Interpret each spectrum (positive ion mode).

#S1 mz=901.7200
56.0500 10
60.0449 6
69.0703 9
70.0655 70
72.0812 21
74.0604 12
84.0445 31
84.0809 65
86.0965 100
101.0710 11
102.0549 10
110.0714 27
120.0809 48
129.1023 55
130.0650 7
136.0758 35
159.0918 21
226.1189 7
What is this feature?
Fragments with one fitting formula: 159.0918 C10H11N2+, 136.0758 C8H10NO+, 130.0650 C9H8N+, 129.1023 C6H13N2O+, 120.0809 C8H10N+, 110.0714 C5H8N3+, 102.0549 C4H8NO2+, 101.0710 C4H9N2O+, 86.0965 C5H12N+, 84.0809 C5H10N+, 84.0445 C4H6NO+, 74.0604 C3H8NO+, 72.0812 C4H10N+, 70.0655 C4H8N+, 69.0703 C5H9+, 60.0449 C2H6NO+, 56.0500 C3H6N+. Commonly read as 159.0918 (tryptophan immonium), 136.0758 (tyrosine immonium), 120.0809 (phenylalanine immonium), though other structures fit. Retention 4.5 min.

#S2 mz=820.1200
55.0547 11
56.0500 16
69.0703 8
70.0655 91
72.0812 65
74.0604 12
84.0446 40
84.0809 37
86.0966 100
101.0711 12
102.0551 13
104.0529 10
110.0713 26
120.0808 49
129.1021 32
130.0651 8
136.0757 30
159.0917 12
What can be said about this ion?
Fragments with one fitting formula: 159.0917 C10H11N2+, 136.0757 C8H10NO+, 130.0651 C9H8N+, 129.1021 C6H13N2O+, 120.0808 C8H10N+, 110.0713 C5H8N3+, 102.0551 C4H8NO2+, 101.0711 C4H9N2O+, 86.0966 C5H12N+, 84.0809 C5H10N+, 84.0446 C4H6NO+, 74.0604 C3H8NO+, 72.0812 C4H10N+, 70.0655 C4H8N+, 69.0703 C5H9+, 56.0500 C3H6N+, 55.0547 C4H7+. Commonly read as 136.0757 (tyrosine immonium), 120.0808 (phenylalanine immonium), 110.0713 (histidine immonium), though other structures fit. Retention 4.9 min.

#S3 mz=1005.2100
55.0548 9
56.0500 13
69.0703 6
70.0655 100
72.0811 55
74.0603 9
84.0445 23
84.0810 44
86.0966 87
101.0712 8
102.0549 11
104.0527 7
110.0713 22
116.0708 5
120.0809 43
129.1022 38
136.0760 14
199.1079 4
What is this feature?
Fragments with one fitting formula: 136.0760 C8H10NO+, 129.1022 C6H13N2O+, 120.0809 C8H10N+, 116.0708 C5H10NO2+, 110.0713 C5H8N3+, 102.0549 C4H8NO2+, 101.0712 C4H9N2O+, 86.0966 C5H12N+, 84.0810 C5H10N+, 84.0445 C4H6NO+, 74.0603 C3H8NO+, 72.0811 C4H10N+, 70.0655 C4H8N+, 69.0703 C5H9+, 56.0500 C3H6N+, 55.0548 C4H7+. Commonly read as 120.0809 (phenylalanine immonium), 110.0713 (histidine immonium), 86.0966 (leucine or isoleucine immonium), though other structures fit. Retention 5.0 min.

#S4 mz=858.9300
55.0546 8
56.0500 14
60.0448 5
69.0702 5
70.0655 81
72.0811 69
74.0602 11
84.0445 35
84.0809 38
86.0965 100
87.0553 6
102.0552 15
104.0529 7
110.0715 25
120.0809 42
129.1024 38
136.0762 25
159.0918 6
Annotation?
Fragments with one fitting formula: 159.0918 C10H11N2+, 136.0762 C8H10NO+, 129.1024 C6H13N2O+, 120.0809 C8H10N+, 110.0715 C5H8N3+, 102.0552 C4H8NO2+, 87.0553 C3H7N2O+, 86.0965 C5H12N+, 84.0809 C5H10N+, 84.0445 C4H6NO+, 74.0602 C3H8NO+, 72.0811 C4H10N+, 70.0655 C4H8N+, 60.0448 C2H6NO+, 56.0500 C3H6N+, 55.0546 C4H7+. Commonly read as 136.0762 (tyrosine immonium), 120.0809 (phenylalanine immonium), 110.0715 (histidine immonium), though other structures fit. Retention 5.0 min.

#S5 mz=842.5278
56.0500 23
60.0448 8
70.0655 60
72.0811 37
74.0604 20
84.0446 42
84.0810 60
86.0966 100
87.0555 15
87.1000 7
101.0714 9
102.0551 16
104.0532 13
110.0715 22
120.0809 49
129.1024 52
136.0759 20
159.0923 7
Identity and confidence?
Best ion formula, uncertain: C45H72N5O10+. Retention 5.2 min.
Peak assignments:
  56.0500 C3H6N+
  60.0448 C2H6NO+
  70.0655 C4H8N+
  72.0811 C4H10N+
  74.0604 C3H8NO+
  84.0446 C4H6NO+
  84.0810 C5H10N+
  86.0966 C5H12N+
  87.0555 C3H7N2O+
  101.0714 C4H9N2O+
  102.0551 C4H8NO2+
  110.0715 C5H8N3+
  120.0809 C8H10N+
  129.1024 C6H13N2O+
  136.0759 C8H10NO+
  159.0923 C10H11N2+

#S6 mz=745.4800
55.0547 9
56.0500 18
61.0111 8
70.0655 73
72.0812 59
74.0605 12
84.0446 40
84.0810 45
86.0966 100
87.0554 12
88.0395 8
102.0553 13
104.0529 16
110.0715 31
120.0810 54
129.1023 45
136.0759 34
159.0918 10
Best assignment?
Fragments with one fitting formula: 159.0918 C10H11N2+, 136.0759 C8H10NO+, 129.1023 C6H13N2O+, 120.0810 C8H10N+, 110.0715 C5H8N3+, 102.0553 C4H8NO2+, 88.0395 C3H6NO2+, 87.0554 C3H7N2O+, 86.0966 C5H12N+, 84.0810 C5H10N+, 84.0446 C4H6NO+, 74.0605 C3H8NO+, 72.0812 C4H10N+, 70.0655 C4H8N+, 56.0500 C3H6N+, 55.0547 C4H7+. Commonly read as 136.0759 (tyrosine immonium), 120.0810 (phenylalanine immonium), 110.0715 (histidine immonium), though other structures fit. Retention 5.2 min.

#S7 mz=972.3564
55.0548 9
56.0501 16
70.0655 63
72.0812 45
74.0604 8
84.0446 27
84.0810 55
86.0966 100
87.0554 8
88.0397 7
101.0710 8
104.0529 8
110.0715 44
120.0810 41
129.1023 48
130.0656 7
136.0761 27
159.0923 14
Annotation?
Fragments with one fitting formula: 159.0923 C10H11N2+, 136.0761 C8H10NO+, 130.0656 C9H8N+, 129.1023 C6H13N2O+, 120.0810 C8H10N+, 110.0715 C5H8N3+, 101.0710 C4H9N2O+, 88.0397 C3H6NO2+, 87.0554 C3H7N2O+, 86.0966 C5H12N+, 84.0810 C5H10N+, 84.0446 C4H6NO+, 74.0604 C3H8NO+, 72.0812 C4H10N+, 70.0655 C4H8N+, 56.0501 C3H6N+, 55.0548 C4H7+. Commonly read as 136.0761 (tyrosine immonium), 120.0810 (phenylalanine immonium), 110.0715 (histidine immonium), though other structures fit. Retention 5.2 min.

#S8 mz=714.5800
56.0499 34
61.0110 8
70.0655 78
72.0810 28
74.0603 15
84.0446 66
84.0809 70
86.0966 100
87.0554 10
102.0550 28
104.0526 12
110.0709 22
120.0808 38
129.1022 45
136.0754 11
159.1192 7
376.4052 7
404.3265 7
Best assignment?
Fragments with one fitting formula: 129.1022 C6H13N2O+, 120.0808 C8H10N+, 110.0709 C5H8N3+, 102.0550 C4H8NO2+, 87.0554 C3H7N2O+, 86.0966 C5H12N+, 84.0809 C5H10N+, 84.0446 C4H6NO+, 74.0603 C3H8NO+, 72.0810 C4H10N+, 70.0655 C4H8N+, 56.0499 C3H6N+. Commonly read as 120.0808 (phenylalanine immonium), 110.0709 (histidine immonium), 86.0966 (leucine or isoleucine immonium), though other structures fit. Retention 6.2 min.

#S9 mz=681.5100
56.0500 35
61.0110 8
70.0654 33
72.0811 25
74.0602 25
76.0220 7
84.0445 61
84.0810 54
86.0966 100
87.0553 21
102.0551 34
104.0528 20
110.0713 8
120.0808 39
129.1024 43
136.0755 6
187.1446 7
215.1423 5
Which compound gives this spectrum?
Fragments with one fitting formula: 129.1024 C6H13N2O+, 120.0808 C8H10N+, 110.0713 C5H8N3+, 102.0551 C4H8NO2+, 87.0553 C3H7N2O+, 86.0966 C5H12N+, 84.0810 C5H10N+, 84.0445 C4H6NO+, 74.0602 C3H8NO+, 72.0811 C4H10N+, 70.0654 C4H8N+, 56.0500 C3H6N+. Commonly read as 120.0808 (phenylalanine immonium), 86.0966 (leucine or isoleucine immonium), 84.0810 (lysine or pipecolate immonium), though other structures fit. Retention 12.0 min.

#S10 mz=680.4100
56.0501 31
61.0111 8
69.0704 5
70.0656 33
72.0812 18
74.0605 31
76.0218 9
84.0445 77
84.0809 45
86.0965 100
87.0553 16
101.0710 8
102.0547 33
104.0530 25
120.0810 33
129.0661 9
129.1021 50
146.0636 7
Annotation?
Fragments with one fitting formula: 129.0661 C5H9N2O2+, 120.0810 C8H10N+, 102.0547 C4H8NO2+, 101.0710 C4H9N2O+, 87.0553 C3H7N2O+, 86.0965 C5H12N+, 84.0809 C5H10N+, 84.0445 C4H6NO+, 74.0605 C3H8NO+, 72.0812 C4H10N+, 70.0656 C4H8N+, 69.0704 C5H9+, 56.0501 C3H6N+. Commonly read as 120.0810 (phenylalanine immonium), 86.0965 (leucine or isoleucine immonium), 84.0809 (lysine or pipecolate immonium), though other structures fit. Retention 12.0 min.

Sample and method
Species: Mus musculus
Instrument: Q Exactive
This injection: material: liver; method: reverse phase C18, positive ESI, Q Exactive; extract: methanol-water (1:1)
Project: ABX 3D Mouse Plates 1-16
